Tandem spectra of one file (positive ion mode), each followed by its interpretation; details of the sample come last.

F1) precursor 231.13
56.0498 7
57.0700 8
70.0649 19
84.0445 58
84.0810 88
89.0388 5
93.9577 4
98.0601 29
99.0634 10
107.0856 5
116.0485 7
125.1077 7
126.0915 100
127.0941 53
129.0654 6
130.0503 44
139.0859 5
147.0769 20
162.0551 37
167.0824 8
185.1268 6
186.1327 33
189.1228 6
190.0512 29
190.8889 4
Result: Small ions: 57.0700 C4H9+. Eluted at 5.2 min.

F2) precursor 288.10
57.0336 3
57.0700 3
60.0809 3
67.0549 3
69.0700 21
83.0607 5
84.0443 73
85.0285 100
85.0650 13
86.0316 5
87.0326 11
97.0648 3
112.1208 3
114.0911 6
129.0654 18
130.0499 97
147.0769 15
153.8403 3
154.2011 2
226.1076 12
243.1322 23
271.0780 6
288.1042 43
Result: Small ions: 147.0769 C5H11N2O3+, 130.0499 C5H8NO3+, 129.0654 C5H9N2O2+, 114.0911 C6H12NO+, 85.0650 C5H9O+, 85.0285 C4H5O2+, 84.0443 C4H6NO+, 69.0700 C5H9+. Commonly read as 85.0285 (the acylcarnitine marker), 84.0443 (glutamate or glutamine fragment), though other structures fit. Eluted at 5.2 min.

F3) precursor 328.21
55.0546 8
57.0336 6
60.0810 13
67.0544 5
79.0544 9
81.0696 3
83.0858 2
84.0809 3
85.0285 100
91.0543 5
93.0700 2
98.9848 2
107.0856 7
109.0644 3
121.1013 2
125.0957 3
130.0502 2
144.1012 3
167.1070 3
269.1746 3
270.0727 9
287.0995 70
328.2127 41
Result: Small ions: 107.0856 C8H11+, 91.0543 C7H7+, 85.0285 C4H5O2+, 79.0544 C6H7+, 60.0810 C3H10N+, 57.0336 C3H5O+, 55.0546 C4H7+. Commonly read as 85.0285 (the acylcarnitine marker), though other structures fit. Eluted at 5.0 min.

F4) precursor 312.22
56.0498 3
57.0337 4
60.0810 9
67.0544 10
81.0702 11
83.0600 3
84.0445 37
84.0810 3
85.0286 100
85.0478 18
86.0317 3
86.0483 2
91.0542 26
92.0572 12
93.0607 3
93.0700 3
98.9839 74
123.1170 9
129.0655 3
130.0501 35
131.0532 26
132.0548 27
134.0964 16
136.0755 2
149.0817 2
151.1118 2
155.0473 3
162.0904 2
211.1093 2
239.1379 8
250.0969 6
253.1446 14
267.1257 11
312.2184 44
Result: Small ions: 134.0964 C9H12N+, 123.1170 C9H15+, 91.0542 C7H7+, 85.0286 C4H5O2+, 84.0445 C4H6NO+, 81.0702 C6H9+, 67.0544 C5H7+, 60.0810 C3H10N+. Commonly read as 91.0542 (benzyl or tropylium), 85.0286 (the acylcarnitine marker), 84.0445 (glutamate or glutamine fragment), though other structures fit. Eluted at 5.2 min.

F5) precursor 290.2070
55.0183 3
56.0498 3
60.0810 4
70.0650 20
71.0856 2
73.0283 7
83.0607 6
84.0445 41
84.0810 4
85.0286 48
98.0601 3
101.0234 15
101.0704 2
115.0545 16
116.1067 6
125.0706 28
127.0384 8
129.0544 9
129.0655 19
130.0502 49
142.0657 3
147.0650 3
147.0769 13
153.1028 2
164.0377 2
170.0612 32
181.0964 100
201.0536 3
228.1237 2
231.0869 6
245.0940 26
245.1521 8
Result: Small ions: 147.0769 C5H11N2O3+, 130.0502 C5H8NO3+, 129.0655 C5H9N2O2+, 129.0544 C6H9O3+, 116.1067 C6H14NO+, 101.0234 C4H5O3+, 85.0286 C4H5O2+, 84.0445 C4H6NO+, 83.0607 C4H7N2+, 73.0283 C3H5O2+, 70.0650 C4H8N+. Commonly read as 85.0286 (the acylcarnitine marker), 84.0445 (glutamate or glutamine fragment), 70.0650 (proline immonium), though other structures fit. Eluted at 5.1 min.

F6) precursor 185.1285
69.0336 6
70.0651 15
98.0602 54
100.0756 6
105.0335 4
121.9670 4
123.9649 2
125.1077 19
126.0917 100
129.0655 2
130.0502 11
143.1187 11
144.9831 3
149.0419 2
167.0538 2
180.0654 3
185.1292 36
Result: Small ions: 126.0917 C7H12NO+, 125.1077 C7H13N2+, 100.0756 C5H10NO+, 98.0602 C5H8NO+, 70.0651 C4H8N+, 69.0336 C4H5O+. Eluted at 5.1 min.

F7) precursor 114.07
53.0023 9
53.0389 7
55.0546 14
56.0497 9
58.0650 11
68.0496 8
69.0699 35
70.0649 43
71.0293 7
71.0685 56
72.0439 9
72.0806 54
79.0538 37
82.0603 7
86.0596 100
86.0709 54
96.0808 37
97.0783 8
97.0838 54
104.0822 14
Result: Not annotated. Eluted at 5.0 min.

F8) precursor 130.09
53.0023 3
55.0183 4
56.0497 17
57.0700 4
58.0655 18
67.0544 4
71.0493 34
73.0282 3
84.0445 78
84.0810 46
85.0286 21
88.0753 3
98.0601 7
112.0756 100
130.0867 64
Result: Not annotated. Eluted at 5.2 min.

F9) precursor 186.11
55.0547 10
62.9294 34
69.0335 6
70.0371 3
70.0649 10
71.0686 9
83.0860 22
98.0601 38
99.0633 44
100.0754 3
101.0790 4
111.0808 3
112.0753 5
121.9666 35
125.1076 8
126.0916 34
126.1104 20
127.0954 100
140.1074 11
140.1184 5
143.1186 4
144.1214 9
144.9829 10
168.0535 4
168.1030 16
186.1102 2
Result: Not annotated. Eluted at 5.1 min.

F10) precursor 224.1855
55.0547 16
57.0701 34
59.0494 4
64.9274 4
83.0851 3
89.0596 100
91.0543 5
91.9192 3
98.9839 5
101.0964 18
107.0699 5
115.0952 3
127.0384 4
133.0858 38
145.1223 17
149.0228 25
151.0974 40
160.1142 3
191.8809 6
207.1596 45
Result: No confident match or formula. Eluted at 5.1 min.

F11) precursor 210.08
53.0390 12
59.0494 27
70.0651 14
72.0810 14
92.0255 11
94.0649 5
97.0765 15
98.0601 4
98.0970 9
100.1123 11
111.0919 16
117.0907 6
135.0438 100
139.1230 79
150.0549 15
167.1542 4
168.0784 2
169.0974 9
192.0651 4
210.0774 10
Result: Small ions: 117.0907 C6H13O2+, 100.1123 C6H14N+, 98.0970 C6H12N+, 97.0765 C5H9N2+, 72.0810 C4H10N+, 70.0651 C4H8N+, 59.0494 C3H7O+, 53.0390 C4H5+. Eluted at 5.2 min.

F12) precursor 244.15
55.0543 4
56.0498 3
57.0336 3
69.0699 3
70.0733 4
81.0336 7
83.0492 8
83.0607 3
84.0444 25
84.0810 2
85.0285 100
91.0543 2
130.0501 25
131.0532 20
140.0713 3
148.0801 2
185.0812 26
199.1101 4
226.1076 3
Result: Not annotated. Eluted at 5.1 min.

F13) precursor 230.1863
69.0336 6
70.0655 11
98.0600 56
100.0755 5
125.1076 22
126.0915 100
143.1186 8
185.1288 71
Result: Small ions: 126.0915 C7H12NO+, 125.1076 C7H13N2+, 98.0600 C5H8NO+, 70.0655 C4H8N+, 69.0336 C4H5O+. Eluted at 5.2 min.

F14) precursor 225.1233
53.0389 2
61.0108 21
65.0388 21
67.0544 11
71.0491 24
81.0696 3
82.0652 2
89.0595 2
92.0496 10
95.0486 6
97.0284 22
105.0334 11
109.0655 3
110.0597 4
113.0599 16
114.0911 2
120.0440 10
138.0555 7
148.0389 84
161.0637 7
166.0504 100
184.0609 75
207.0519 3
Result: Small ions: 138.0555 C7H8NO2+, 113.0599 C6H9O2+, 97.0284 C5H5O2+, 92.0496 C6H6N+, 71.0491 C4H7O+, 67.0544 C5H7+, 65.0388 C5H5+. Eluted at 5.0 min.

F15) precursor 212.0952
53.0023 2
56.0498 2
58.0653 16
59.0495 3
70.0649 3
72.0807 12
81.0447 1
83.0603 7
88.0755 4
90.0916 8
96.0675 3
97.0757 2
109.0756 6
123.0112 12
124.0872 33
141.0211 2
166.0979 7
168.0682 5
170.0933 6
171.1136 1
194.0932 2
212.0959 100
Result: Small ions: 124.0872 C6H10N3+, 109.0756 C6H9N2+, 97.0757 C5H9N2+, 90.0916 C4H12NO+, 88.0755 C4H10NO+, 83.0603 C4H7N2+, 72.0807 C4H10N+, 70.0649 C4H8N+, 59.0495 C3H7O+, 58.0653 C3H8N+, 56.0498 C3H6N+. Eluted at 5.2 min.

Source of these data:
Organism or sample type: Homo sapiens
Acquired on: Q Exactive
Sample: clinical group: resistant hypertension patients; material: urine; extract: chloroform/methanol/water (1:3:1); smoking: ExSmoker; method: pHILIC, Q Exactive, positive mode MS/MS
Title: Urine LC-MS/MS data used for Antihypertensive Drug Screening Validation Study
